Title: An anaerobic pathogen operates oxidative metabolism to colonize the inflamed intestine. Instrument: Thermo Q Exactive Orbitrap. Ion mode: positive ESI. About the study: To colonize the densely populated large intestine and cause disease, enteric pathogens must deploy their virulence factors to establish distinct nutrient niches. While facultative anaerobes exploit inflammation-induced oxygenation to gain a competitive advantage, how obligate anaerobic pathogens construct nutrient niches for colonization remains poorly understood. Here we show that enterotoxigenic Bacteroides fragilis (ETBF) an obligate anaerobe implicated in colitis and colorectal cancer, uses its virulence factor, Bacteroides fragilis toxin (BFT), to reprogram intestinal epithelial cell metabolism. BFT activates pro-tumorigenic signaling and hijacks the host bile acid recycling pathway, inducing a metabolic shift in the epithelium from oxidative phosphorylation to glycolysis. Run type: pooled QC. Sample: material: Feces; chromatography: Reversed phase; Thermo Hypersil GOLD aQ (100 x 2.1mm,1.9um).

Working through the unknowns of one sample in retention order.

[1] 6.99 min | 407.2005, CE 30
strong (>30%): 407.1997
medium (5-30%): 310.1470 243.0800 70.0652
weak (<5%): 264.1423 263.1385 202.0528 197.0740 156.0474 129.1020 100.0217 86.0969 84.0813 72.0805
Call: By mass alone: 129.1020 C6H13N2O+, 86.0969 C5H12N+, 84.0813 C5H10N+, 72.0805 C4H10N+, 70.0652 C4H8N+. Ranked ion formulas (unconfirmed): C21H31N2O4S+ 0.21.

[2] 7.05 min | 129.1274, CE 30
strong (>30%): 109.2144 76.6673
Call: Ion formula C8H17O+; adduct and structure open. A better scan would help confirm this. Much of the strong signal is not assigned to this ion.

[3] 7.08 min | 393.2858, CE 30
strong (>30%): 393.2859 [C21H37N4O3+ precursor] 129.1386 [C7H17N2+]
medium (5-30%): 375.2020 319.2021 [C18H27N2O3+ loss of C3H10N2] 248.1284 [C14H18NO3+] 191.0705 [C11H11O3+] 183.1128 [C9H15N2O2+] 182.1287 [C9H16N3O+] 166.0864 [C9H12NO2+] 155.1177 [C8H15N2O+] 120.0808 [C8H10N+] 112.1120 [C7H14N+] 84.0812 [C5H10N+] 70.0652 [C4H8N+]
Call: C21H37N4O3+; most likely C21H36N4O3 as [M+H]+. No structure assigned. A better scan would help confirm this. Confidence 0.87.
Ranked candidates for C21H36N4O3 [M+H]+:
  0.12 COc1ccc(C=CC(=O)NCCCNCCCCNCCCN)cc1OC (in silico)
  0.88 none of these
